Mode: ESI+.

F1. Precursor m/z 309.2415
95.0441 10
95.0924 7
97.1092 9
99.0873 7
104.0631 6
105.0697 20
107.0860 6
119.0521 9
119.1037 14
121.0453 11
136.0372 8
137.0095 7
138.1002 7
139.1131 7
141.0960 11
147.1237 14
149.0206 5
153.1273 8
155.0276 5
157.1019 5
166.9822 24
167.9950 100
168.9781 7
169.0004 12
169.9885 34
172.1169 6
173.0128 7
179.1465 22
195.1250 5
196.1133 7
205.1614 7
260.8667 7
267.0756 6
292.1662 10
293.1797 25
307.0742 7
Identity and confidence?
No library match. No formula scored well. By mass alone: 147.1237 C5H15N4O+, 107.0860 C8H11+, 105.0697 C8H9+. RT = 7.1 min

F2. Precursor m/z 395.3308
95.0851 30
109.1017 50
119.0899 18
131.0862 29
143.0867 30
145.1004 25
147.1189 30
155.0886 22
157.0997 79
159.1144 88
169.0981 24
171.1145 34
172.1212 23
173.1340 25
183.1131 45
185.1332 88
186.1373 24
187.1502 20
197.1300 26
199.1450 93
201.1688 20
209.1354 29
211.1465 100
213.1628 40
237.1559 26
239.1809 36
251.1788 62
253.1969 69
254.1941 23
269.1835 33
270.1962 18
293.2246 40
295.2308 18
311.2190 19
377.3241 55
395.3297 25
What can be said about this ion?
Ion formula probably C28H43O+. RT = 7.2 min

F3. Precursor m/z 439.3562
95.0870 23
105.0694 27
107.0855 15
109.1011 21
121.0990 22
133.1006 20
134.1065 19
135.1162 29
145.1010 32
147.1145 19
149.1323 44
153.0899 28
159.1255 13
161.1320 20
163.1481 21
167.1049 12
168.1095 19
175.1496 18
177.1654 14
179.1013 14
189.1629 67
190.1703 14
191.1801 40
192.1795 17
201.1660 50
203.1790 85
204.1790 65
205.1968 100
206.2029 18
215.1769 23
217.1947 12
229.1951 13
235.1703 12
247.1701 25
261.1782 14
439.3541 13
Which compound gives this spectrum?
Ion formula C30H47O2+; adduct and structure open. RT = 7.2 min.
Peaks:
105.0694: C8H9+
107.0855: C8H11+
109.1011: C8H13+
133.1006: C10H13+
135.1162: C10H15+
145.1010: C11H13+
149.1323: C11H17+
153.0899: C9H13O2+
161.1320: C12H17+
163.1481: C12H19+
189.1629: C14H21+
191.1801: C14H23+
203.1790: C15H23+
217.1947: C16H25+
229.1951: C17H25+
235.1703: C15H23O2+
247.1701: C16H23O2+
439.3541: C30H47O2+ (precursor)

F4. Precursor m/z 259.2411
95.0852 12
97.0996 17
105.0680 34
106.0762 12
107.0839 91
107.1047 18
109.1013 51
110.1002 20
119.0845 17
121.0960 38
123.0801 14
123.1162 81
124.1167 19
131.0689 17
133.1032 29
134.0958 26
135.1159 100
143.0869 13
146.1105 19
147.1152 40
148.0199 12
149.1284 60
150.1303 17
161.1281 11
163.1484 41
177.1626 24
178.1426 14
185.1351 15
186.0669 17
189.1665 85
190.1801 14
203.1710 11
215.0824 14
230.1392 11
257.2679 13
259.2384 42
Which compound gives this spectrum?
Ion formula probably C19H31+. Some main peaks are unassigned, so the spectrum may be mixed. RT = 7.4 min

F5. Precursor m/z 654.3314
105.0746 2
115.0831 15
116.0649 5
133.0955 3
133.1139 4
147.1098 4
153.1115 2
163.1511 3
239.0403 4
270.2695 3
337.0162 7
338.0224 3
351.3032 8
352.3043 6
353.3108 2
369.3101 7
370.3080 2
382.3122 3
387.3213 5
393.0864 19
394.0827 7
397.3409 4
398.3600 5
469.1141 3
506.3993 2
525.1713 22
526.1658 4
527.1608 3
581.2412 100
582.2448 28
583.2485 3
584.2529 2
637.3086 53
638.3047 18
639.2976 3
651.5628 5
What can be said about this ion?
Ion formula probably C33H54NO8P2+. This spectrum alone may not be enough to confirm it. RT = 7.6 min.
Possible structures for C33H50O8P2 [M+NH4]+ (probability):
0.34 CC(C)(C)c1ccc(OP2(=O)OCC3(CO2)COP(=O)(Oc2ccc(C(C)(C)C)cc2C(C)(C)C)OC3)c(C(C)(C)C)c1
0.66 none of these
Peaks:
337.0162: C18H11O3P2+
393.0864: C15H23O8P2+
394.0827: C14H22NO8P2+
398.3600: C24H48NO3+
581.2412: C29H43O8P2+
637.3086: C33H51O8P2+
638.3047: C32H50NO8P2+

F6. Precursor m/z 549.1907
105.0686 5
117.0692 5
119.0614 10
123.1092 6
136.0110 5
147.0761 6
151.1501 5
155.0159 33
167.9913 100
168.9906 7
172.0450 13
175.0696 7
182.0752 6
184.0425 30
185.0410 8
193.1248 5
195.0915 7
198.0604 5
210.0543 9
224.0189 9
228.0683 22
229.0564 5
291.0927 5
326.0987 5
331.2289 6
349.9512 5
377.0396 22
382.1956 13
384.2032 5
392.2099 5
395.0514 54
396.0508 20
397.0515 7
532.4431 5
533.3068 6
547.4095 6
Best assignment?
C27H37N2O4S3+; most likely C27H36N2O4S3 as [M+H]+. No structure assigned. RT = 7.6 min.
Peaks:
105.0686: C8H9+
117.0692: C9H9+
119.0614: C7H7N2+
147.0761: C5H11N2O3+
155.0159: C7H7O2S+
184.0425: C8H10NO2S+
193.1248: C9H21O2S+
195.0915: C13H11N2+
198.0604: C6H16NO2S2+
210.0543: C13H8NO2+
224.0189: C10H10NOS2+
228.0683: C10H14NO3S+
229.0564: C7H17O4S2+
392.2099: C22H34NOS2+

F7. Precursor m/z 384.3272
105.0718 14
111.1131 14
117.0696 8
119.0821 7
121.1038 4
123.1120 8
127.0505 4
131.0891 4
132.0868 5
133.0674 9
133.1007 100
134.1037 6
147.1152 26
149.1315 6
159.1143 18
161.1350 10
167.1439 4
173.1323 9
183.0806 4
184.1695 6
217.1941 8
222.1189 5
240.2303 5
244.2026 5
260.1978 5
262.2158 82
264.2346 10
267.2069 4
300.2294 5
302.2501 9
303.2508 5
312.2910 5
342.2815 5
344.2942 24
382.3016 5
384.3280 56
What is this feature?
Ion formula probably C26H42NO+. RT = 7.8 min.
Possible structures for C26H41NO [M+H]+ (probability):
0.13 CC1=C(C2CCCCN2)C2(C)CCC3C(C(C)C=C4CC(O)CCC43C)C2C1
0.06 Cyclobuxophylline K, CC=C1C(=O)CC2(C)C3CCC4C(C)(C)C(N(C)C)CCC45CC35CCC12C
0.03 CCC1C=C2CC(O)CCC2(C)C2CCC3(C)C(C4CCNC4)=C(C)CC3C12
0.78 none of these
Peaks:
117.0696: C9H9+
133.1007: C10H13+
149.1315: C11H17+
167.1439: C11H19O+
173.1323: C13H17+
183.0806: C13H11O+
184.1695: C11H22NO+
217.1941: C16H25+
240.2303: C15H30NO+
262.2158: C17H28NO+
300.2294: C20H30NO+
302.2501: C20H32NO+
342.2815: C23H36NO+
344.2942: C23H38NO+
384.3280: C26H42NO+ (precursor)

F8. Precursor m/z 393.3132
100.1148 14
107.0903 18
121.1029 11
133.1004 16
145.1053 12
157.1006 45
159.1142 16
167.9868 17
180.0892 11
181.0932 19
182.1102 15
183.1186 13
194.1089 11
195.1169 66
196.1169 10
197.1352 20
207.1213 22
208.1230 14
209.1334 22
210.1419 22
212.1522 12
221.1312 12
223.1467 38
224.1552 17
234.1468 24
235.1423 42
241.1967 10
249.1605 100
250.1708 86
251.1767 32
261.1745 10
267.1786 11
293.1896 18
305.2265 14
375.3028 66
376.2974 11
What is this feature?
Ion formula probably C28H41O+. This scan alone may not settle the call. RT = 8.0 min.
Peaks:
133.1004: C10H13+
157.1006: C12H13+
195.1169: C15H15+
209.1334: C16H17+
221.1312: C17H17+
223.1467: C17H19+
241.1967: C18H25+
293.1896: C21H25O+
305.2265: C23H29+
375.3028: C28H39+

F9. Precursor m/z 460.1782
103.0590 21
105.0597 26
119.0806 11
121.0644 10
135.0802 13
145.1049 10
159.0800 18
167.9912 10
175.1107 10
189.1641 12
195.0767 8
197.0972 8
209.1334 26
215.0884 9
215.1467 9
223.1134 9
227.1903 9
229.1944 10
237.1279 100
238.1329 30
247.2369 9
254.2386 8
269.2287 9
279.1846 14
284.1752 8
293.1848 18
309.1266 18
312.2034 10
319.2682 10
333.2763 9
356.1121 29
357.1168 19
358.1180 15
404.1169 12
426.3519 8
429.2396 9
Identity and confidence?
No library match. No formula scored well. Losses from the precursor: C4H8 to 404.1169. By mass alone: 119.0806 C4H11N2O2+. RT = 8.0 min

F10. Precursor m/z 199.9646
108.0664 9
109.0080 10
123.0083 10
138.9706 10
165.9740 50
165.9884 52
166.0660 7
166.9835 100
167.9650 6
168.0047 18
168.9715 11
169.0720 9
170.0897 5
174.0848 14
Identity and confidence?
Ion formula C7H6NS3+; adduct and structure open. This scan alone may not settle the call. Some main peaks are unassigned, so the spectrum may be mixed. RT = 8.1 min

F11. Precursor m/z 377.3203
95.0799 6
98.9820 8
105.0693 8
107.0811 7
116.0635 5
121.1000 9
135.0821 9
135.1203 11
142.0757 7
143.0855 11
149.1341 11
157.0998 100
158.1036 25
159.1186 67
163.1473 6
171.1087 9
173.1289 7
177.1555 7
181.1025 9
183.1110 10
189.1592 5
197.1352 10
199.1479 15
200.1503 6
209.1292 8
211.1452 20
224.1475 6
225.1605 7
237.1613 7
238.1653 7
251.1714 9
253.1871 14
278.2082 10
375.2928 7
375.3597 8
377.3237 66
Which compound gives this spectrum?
Ion formula probably C28H41+. This ion alone may not settle the call. RT = 8.2 min

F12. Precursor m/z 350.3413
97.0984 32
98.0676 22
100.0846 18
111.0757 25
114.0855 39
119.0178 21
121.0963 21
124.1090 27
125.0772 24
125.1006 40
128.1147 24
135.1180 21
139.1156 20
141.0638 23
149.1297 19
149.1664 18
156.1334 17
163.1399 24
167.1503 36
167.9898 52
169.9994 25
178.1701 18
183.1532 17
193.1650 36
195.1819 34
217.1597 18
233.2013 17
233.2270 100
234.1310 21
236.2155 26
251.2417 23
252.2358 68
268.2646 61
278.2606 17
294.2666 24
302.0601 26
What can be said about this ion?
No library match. No formula scored well. By mass alone: 135.1180 C10H15+, 121.0963 C4H13N2O2+. RT = 8.2 min

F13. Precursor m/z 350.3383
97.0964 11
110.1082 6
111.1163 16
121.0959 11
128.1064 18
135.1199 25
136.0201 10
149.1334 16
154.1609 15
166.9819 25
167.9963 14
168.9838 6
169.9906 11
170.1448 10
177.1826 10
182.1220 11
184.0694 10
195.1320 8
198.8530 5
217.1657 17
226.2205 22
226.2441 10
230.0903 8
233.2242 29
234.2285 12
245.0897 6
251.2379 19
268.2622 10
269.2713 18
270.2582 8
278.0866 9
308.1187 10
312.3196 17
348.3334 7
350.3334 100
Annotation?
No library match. No formula scored well. By mass alone: 149.1334 C11H17+, 121.0959 C4H13N2O2+, 111.1163 C8H15+. RT = 8.2 min

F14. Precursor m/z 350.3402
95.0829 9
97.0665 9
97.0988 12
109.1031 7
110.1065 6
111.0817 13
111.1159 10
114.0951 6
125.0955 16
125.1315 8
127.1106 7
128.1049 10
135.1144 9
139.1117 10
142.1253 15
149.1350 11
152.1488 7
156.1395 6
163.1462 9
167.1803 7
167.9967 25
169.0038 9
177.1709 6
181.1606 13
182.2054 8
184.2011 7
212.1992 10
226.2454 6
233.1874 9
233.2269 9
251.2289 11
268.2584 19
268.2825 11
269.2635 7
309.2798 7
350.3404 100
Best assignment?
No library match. No formula scored well. By mass alone: 167.1803 C12H23+, 156.1395 C9H18NO+, 125.1315 C9H17+, 111.1159 C8H15+, 111.0817 C7H11O+. RT = 8.2 min

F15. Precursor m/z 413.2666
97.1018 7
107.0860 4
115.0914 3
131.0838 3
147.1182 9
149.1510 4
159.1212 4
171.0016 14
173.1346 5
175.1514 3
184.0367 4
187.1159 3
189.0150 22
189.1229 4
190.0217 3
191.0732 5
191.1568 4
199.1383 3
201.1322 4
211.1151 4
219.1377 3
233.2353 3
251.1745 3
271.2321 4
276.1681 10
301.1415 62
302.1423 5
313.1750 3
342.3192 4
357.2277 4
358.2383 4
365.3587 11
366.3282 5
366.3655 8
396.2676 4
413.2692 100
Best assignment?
[M+Na]+ of C24H38O4; a weak lead is Diisooctyl phthalate, CC(C)CCCCCOC(=O)c1ccccc1C(=O)OCCCCCC(C)C or something close to it. RT = 8.4 min.
Possible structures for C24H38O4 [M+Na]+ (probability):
0.30 Dioctyl Phthalate, CCCCCCCCOC(=O)c1ccccc1C(=O)OCCCCCCCC
0.25 Diisooctyl phthalate, CC(C)CCCCCOC(=O)c1ccccc1C(=O)OCCCCCC(C)C
0.08 CCCCCCC(C)OC(=O)c1ccccc1C(=O)OC(C)CCCCCC
0.37 none of these
Peaks:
97.1018: C7H13+
107.0860: C8H11+
189.0150: C8H6NaO4+
219.1377: C14H19O2+
301.1415: C16H22NaO4+
313.1750: C18H26NaO3+
413.2692: C24H38NaO4+ (precursor)

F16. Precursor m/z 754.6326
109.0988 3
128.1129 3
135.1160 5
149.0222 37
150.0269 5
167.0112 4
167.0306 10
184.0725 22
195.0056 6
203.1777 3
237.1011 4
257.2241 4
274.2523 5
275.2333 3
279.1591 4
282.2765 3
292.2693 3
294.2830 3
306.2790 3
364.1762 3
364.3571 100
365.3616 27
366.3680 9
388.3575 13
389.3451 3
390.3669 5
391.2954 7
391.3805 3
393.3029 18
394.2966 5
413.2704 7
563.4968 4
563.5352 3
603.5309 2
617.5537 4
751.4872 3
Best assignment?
Ion formula probably C48H84NO5+. This spectrum alone may not be enough to confirm it. RT = 8.5 min.
Peaks:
135.1160: C10H15+
149.0222: C8H5O3+
257.2241: C19H29+
274.2523: C19H32N+
279.1591: C16H23O4+
364.3571: C24H46NO+
388.3575: C26H46NO+
394.2966: C23H40NO4+
413.2704: C26H37O4+
617.5537: C40H73O4+

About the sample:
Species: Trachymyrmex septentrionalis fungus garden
Instrument: maXis
Latitude and longitude as deposited: 32.88 N, 81.95 W
Extract: dichloromethane-methanol 2:1
Material: fungus garden
Method: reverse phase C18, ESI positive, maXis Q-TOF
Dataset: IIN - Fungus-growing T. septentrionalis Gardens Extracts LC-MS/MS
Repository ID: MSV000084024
